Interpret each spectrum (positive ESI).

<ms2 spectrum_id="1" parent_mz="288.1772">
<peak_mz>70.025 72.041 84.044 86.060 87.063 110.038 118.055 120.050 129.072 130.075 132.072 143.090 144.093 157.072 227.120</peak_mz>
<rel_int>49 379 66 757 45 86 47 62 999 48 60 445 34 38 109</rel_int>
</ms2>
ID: Low-mass fragments fit 86.060 C4H8NO+, 84.044 C4H6NO+. It comes off at 2.1 min.

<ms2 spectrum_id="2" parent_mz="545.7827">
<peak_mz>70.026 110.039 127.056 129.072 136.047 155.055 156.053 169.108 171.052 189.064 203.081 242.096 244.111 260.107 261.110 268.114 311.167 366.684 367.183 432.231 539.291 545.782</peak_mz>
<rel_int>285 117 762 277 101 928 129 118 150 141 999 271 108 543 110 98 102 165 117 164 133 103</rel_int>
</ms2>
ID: Low-mass fragments fit 169.108 C7H13N4O+. It comes off at 2.3 min.

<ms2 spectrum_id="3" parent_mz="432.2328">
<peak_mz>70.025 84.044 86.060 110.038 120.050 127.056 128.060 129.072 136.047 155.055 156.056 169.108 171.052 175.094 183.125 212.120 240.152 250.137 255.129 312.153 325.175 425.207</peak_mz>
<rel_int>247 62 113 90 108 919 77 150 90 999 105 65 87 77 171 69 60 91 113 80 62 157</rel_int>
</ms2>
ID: Low-mass fragments fit 169.108 C7H13N4O+, 86.060 C4H8NO+, 84.044 C4H6NO+. It comes off at 2.3 min.

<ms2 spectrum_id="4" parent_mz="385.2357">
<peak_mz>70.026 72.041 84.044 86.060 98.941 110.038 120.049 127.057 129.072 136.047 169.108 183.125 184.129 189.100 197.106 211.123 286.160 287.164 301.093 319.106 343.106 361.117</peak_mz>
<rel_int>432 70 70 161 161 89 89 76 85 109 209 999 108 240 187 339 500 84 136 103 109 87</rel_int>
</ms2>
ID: Low-mass fragments fit 169.108 C7H13N4O+, 86.060 C4H8NO+, 84.044 C4H6NO+. It comes off at 2.1 min.

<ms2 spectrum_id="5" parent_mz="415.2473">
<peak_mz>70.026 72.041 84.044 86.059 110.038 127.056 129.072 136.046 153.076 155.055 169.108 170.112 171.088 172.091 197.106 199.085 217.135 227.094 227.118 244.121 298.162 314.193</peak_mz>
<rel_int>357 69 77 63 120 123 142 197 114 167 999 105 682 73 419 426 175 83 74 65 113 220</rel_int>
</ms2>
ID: Low-mass fragments fit 169.108 C7H13N4O+, 86.059 C4H8NO+, 84.044 C4H6NO+. It comes off at 2.2 min.

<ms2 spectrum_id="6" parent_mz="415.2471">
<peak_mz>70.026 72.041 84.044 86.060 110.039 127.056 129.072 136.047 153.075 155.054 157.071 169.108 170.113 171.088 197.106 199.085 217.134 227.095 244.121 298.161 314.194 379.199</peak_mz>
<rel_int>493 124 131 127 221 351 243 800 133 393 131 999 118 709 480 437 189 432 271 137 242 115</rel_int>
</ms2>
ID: Low-mass fragments fit 169.108 C7H13N4O+, 86.060 C4H8NO+, 84.044 C4H6NO+. It comes off at 2.2 min.

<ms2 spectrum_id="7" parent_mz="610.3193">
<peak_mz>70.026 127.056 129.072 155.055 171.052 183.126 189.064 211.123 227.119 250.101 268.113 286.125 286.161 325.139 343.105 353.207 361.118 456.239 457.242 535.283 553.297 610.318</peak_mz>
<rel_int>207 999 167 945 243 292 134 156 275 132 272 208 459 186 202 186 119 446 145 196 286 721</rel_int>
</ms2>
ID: Not annotated. It comes off at 2.1 min.

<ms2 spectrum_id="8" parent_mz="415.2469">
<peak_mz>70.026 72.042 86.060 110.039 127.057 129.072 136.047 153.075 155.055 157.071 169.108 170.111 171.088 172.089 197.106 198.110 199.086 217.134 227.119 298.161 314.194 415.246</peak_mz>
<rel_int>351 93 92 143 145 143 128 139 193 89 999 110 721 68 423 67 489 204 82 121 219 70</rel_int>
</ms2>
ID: Low-mass fragments fit 169.108 C7H13N4O+, 86.060 C4H8NO+. It comes off at 2.1 min.

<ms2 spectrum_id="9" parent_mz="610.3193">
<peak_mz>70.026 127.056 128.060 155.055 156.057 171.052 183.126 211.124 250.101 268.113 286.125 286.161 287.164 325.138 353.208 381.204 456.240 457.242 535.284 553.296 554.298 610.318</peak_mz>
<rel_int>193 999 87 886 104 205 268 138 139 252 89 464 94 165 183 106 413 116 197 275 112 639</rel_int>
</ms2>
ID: Losses from the precursor: C2H5NO2 to 535.284. It comes off at 2.2 min.

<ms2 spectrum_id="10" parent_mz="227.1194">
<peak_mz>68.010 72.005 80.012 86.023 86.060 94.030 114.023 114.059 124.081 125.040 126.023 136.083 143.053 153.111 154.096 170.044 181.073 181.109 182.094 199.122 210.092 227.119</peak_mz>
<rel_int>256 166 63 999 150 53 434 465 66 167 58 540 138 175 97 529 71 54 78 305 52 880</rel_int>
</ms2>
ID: Low-mass fragments fit 86.060 C4H8NO+. It comes off at 2.0 min.

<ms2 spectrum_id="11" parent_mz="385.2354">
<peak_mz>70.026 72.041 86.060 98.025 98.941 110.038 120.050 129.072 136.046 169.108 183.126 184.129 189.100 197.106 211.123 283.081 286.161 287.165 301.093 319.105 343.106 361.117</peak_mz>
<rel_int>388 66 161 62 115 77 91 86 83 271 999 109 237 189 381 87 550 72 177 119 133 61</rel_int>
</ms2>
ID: Low-mass fragments fit 169.108 C7H13N4O+, 86.060 C4H8NO+. It comes off at 2.1 min.

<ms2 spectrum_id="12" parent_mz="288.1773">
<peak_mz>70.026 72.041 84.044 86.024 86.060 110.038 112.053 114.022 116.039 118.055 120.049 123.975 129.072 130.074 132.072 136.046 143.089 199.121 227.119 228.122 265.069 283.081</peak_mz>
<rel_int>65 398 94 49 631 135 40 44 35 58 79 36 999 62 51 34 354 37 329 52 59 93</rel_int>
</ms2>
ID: Low-mass fragments fit 86.060 C4H8NO+, 84.044 C4H6NO+. It comes off at 2.0 min.

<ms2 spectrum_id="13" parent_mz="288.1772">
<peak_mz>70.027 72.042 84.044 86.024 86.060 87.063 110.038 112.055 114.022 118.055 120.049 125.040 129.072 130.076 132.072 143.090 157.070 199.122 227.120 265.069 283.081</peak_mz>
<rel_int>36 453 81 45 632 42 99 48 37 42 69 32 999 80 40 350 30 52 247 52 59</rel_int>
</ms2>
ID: Low-mass fragments fit 86.060 C4H8NO+, 84.044 C4H6NO+. It comes off at 2.0 min.

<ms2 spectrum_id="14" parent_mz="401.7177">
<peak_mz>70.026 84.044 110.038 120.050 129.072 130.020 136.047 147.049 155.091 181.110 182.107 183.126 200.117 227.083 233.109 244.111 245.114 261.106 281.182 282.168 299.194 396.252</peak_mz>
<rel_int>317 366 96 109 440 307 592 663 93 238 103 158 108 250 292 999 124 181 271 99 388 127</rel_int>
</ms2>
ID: Low-mass fragments fit 84.044 C4H6NO+. Often a marker: 84.044 (glutamate or glutamine fragment); isomers are possible. It comes off at 2.3 min.

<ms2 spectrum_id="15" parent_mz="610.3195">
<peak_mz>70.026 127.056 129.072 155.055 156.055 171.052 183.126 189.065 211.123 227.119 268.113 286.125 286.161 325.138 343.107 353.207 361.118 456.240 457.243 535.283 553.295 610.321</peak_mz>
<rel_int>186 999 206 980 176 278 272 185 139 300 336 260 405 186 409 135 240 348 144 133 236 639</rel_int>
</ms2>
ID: Not annotated. It comes off at 2.1 min.

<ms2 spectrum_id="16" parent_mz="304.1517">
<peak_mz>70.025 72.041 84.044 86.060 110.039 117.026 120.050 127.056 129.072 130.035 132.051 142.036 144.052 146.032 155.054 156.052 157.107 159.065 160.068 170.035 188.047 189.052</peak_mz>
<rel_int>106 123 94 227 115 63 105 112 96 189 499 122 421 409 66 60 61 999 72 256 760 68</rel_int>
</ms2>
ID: Low-mass fragments fit 86.060 C4H8NO+, 84.044 C4H6NO+. It comes off at 2.2 min.

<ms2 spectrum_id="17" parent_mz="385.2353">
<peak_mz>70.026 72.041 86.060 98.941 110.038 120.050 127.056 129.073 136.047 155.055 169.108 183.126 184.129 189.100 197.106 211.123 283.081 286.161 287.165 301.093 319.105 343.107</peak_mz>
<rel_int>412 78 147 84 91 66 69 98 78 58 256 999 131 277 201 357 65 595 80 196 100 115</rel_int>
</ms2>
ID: Low-mass fragments fit 169.108 C7H13N4O+, 86.060 C4H8NO+. It comes off at 2.1 min.

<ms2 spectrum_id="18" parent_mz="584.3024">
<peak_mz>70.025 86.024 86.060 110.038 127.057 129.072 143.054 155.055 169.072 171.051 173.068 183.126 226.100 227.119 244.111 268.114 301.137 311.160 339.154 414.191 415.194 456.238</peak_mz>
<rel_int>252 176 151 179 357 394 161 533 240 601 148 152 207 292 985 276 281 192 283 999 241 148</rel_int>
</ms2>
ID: Low-mass fragments fit 86.060 C4H8NO+, 86.024 C3H4NO2+. It comes off at 2.2 min.

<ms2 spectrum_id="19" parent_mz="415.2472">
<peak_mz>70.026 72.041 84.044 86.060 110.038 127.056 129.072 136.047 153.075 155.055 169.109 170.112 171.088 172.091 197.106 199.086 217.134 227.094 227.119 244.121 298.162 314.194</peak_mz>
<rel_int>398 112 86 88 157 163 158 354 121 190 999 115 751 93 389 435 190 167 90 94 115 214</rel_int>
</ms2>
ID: Low-mass fragments fit 86.060 C4H8NO+, 84.044 C4H6NO+. It comes off at 2.2 min.

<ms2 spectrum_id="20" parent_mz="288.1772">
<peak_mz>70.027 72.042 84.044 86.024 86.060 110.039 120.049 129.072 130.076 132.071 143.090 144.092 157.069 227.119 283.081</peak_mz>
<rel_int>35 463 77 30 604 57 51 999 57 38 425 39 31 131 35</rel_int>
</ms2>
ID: Low-mass fragments fit 86.060 C4H8NO+, 84.044 C4H6NO+. It comes off at 2.0 min.

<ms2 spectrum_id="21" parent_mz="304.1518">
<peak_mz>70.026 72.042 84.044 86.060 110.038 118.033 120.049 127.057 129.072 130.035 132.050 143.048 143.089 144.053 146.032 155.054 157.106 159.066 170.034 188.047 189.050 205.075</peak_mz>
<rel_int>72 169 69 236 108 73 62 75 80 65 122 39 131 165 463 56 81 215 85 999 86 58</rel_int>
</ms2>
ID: Low-mass fragments fit 86.060 C4H8NO+, 84.044 C4H6NO+. It comes off at 2.2 min.

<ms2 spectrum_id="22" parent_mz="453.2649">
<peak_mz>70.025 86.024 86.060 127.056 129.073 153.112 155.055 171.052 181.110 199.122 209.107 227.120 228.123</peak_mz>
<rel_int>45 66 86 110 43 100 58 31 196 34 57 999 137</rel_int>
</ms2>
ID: Low-mass fragments fit 86.060 C4H8NO+, 86.024 C3H4NO2+. It comes off at 2.2 min.

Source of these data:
Organism: Paenibacillus
Instrument: impact HD
This injection: treatment: coffee extract; time: 48 h; medium: Nutrient Broth; material: bacterial culture extract
Data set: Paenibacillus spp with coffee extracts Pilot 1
